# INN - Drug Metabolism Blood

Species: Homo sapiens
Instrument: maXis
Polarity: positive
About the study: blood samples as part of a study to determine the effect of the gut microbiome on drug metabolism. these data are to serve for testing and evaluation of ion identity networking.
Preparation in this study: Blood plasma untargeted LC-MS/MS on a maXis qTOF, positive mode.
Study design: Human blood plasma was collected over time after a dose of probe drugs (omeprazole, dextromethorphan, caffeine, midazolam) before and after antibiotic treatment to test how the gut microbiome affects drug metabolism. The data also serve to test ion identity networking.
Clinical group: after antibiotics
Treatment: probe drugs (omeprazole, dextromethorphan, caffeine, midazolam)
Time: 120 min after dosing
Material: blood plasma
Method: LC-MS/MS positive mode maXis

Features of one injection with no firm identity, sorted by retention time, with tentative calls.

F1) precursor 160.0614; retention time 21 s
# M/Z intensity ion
132.0665 999 C5H10NO3+
160.0618 684 C6H10NO4+ (precursor)
114.0540 185 C5H8NO2+
88.0389 182 C3H6NO2+
104.0703 49 C4H10NO2+
86.0585 48
133.0739 44
102.0530 35
139.9245 23
-> Ion C6H10NO4+, likely [M+H]+ of C6H9NO4; structure open. (p = 0.72).
Possible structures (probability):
  0.11 2-(2-oxomorpholin-4-yl)acetic acid, O=C(O)CN1CCOC(=O)C1 as [M+H]+
  0.07 N-(2-hydroxyethyl)iminodiacetic acid, O=C(O)CN(CCO)CC(=O)O as [M+H-H2O]+
  0.82 something else

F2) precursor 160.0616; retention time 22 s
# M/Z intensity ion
160.0619 999 C6H10NO4+ (precursor)
132.0661 972 C5H10NO3+
114.0535 240
86.0601 165 C4H8NO+
88.0391 151 C3H6NO2+
102.0555 39 C4H8NO2+
133.0677 23
-> Ion C6H10NO4+, likely [M+H]+ of C6H9NO4; structure open. (p = 0.72).
Possible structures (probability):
  0.11 2-(2-oxomorpholin-4-yl)acetic acid, O=C(O)CN1CCOC(=O)C1 as [M+H]+
  0.07 N-(2-hydroxyethyl)iminodiacetic acid, O=C(O)CN(CCO)CC(=O)O as [M+H-H2O]+
  0.82 something else

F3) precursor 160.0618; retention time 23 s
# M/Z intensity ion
132.0666 999 C5H10NO3+
160.0612 757 C6H10NO4+ (precursor)
88.0393 317 C3H6NO2+
114.0559 254 C5H8NO2+
86.0601 99 C4H8NO+
104.0685 28
141.8810 27
133.0740 23
102.0533 22
131.0849 20
-> Ion C6H10NO4+, likely [M+H]+ of C6H9NO4; structure open. (p = 0.72).
Possible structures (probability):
  0.11 2-(2-oxomorpholin-4-yl)acetic acid, O=C(O)CN1CCOC(=O)C1 as [M+H]+
  0.07 N-(2-hydroxyethyl)iminodiacetic acid, O=C(O)CN(CCO)CC(=O)O as [M+H-H2O]+
  0.82 something else

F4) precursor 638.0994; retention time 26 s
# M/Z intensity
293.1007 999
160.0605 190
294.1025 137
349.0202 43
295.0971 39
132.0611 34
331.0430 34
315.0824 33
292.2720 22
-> Formula candidates: C26H24NO18+, score 0.43; C30H24NO13S+, score 0.10.

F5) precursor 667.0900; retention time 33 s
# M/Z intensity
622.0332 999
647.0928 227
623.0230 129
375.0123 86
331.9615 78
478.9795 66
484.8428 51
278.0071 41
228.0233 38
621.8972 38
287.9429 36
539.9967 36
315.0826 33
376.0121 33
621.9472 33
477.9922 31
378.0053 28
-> Neutral losses: HF to 647.0928, C2H7N to 622.0332.

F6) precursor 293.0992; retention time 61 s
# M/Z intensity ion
160.0621 999 C6H10NO4+
293.0968 446 C10H17N2O8+ (precursor)
132.0641 263
247.1012 124
219.0168 53 C7H7O8+
271.0164 49
160.0198 47
194.9635 47
274.9730 44
161.0677 43
133.0717 37
196.1458 25
-> [M+H]+ of C10H16N2O8; best candidate, uncertain: EDTA, O=C(O)CN(CCN(CC(=O)O)CC(=O)O)CC(=O)O. Likely class: Carboxylic acids and derivatives. This scan alone may not settle the call. (p = 0.61).
Possible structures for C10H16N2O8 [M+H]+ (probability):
  0.61 EDTA, O=C(O)CN(CCN(CC(=O)O)CC(=O)O)CC(=O)O
  0.07 O=COCN(CCN(CC(=O)O)CC(=O)O)COC=O
  0.03 EDDS, O=C(O)CC(NCCNC(CC(=O)O)C(=O)O)C(=O)O
  0.29 something else

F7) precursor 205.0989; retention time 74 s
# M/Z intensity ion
188.0729 999 C11H10NO2+
146.0604 238 C9H8NO+
159.0916 108 C10H11N2+ tryptophan immonium
144.0817 53 C10H10N+
189.0807 45
196.9042 36
84.9575 34
161.1040 34
205.0959 32
-> Likely Tryptophan, NC(Cc1c[nH]c2ccccc12)C(=O)O (C11H12N2O2, [M+H]+). Likely class: Indoles and derivatives. (p = 0.82).
Possible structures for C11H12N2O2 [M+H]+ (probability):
  0.82 Tryptophan, NC(Cc1c[nH]c2ccccc12)C(=O)O
  0.18 something else

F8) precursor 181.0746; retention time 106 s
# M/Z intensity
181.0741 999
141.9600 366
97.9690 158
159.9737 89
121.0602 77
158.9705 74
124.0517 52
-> Reads as inorganic or metal-containing ion. (p = 0.80)

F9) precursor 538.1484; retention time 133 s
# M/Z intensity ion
198.0589 999 C9H12NO2S+
151.1022 312
168.1075 186
538.1516 164 C23H28N3O10S+ (precursor)
199.0613 152
195.0249 146
200.0558 111
163.0494 81
196.0306 65
135.0087 63
418.9238 63
447.9246 59
136.0755 55 C8H10NO+
342.0529 51
444.8127 45
316.9144 41
510.8640 36
-> Best ion formula, uncertain: C23H28N3O10S+. (p = 0.58)

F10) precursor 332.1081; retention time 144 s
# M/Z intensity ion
198.0592 999 C9H12NO2S+
151.0993 365
199.0637 157
136.0730 120 C3H10N3O3+
279.9667 82
152.1024 78
150.0992 77
169.0714 72
188.9264 62
314.0945 62 C16H16N3O2S+
166.0835 58
303.0520 58
177.0847 55
169.1001 48 C8H13N2O2+
180.0472 43
182.0604 40
287.1075 40
168.1020 33
135.0547 30
-> Likely COc1c(C)cnc(CS(=O)c2nc3ccc(O)cc3[nH]2)c1C (C16H17N3O3S, [M+H]+). Likely class: Benzimidazoles. (p = 0.72).
Possible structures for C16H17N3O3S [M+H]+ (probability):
  0.72 COc1c(C)cnc(CS(=O)c2nc3ccc(O)cc3[nH]2)c1C
  0.03 COc1c(C)cnc(CS(=O)c2nc3c([nH]2)C=CCC3=O)c1C
  0.25 something else

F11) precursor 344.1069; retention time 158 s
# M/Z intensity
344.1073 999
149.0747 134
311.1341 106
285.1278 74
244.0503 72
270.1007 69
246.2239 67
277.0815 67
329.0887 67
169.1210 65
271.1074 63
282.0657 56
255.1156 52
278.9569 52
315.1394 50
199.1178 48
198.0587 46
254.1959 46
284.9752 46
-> Best ion formula, uncertain: C17H18N3O3S+. This ion alone may not settle the call.

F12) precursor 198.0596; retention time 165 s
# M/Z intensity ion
198.0599 999 C9H12NO2S+ (precursor)
180.0495 592 C9H10NOS+
181.0576 131
150.0920 129 C9H12NO+
136.0199 41
165.0252 41
182.0505 31
179.0382 27
167.0150 25
164.0646 25
121.0093 21
142.1396 19
163.0455 18
137.0201 14
166.0324 14
-> Ion C9H12NO2S+, likely [M+H]+ of C9H11NO2S; structure open. (p = 0.82)

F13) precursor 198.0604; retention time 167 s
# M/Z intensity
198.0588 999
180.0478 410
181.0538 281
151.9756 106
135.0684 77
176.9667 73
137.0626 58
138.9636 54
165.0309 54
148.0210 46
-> The ion is C9H12NO2S+. This scan alone may not settle the call.

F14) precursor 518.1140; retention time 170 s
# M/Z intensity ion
518.1135 999 C24H22ClFN3O7+ (precursor)
324.0719 601
342.0841 246 C18H14ClFN3O+
326.0667 239
325.0775 184
344.0792 116
343.0757 71
205.0377 44
304.0612 41
203.0438 36 C4H12ClN2O5+
298.0681 34
192.0770 31
283.0501 27
323.1272 27
345.0859 27
257.0457 26
269.0982 24
493.9651 24
392.4477 23
174.0529 23
460.3036 23
374.0202 21
289.1020 21
297.0654 21
430.9182 20
474.1851 20
161.0145 19
264.1090 19
-> Tentatively 1-hydroxymidazolam beta-glucuronide, O=C(O)C1OC(OCc2ncc3n2-c2ccc(Cl)cc2C(c2ccccc2F)=NC3)C(O)C(O)C1O or a related isomer (C24H21ClFN3O7, [M+H]+). Likely class: Benzodiazepines. (p = 0.63).
Possible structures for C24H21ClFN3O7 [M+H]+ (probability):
  0.63 1-hydroxymidazolam beta-glucuronide, O=C(O)C1OC(OCc2ncc3n2-c2ccc(Cl)cc2C(c2ccccc2F)=NC3)C(O)C(O)C1O
  0.05 4-hydroxymidazolam beta-glucuronide, Cc1ncc2n1-c1ccc(Cl)cc1C(c1ccccc1F)=NC2OC1OC(C(=O)O)C(O)C(O)C1O
  0.32 something else

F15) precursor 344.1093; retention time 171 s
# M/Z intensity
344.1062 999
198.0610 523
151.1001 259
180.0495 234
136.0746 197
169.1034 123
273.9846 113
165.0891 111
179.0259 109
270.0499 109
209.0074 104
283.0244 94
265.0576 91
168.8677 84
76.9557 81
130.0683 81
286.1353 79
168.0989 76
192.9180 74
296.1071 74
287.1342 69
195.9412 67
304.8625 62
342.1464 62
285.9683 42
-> Formula candidates: C15H23NO4PS+, score 0.13. Neutral losses: CH4S to 296.1071.
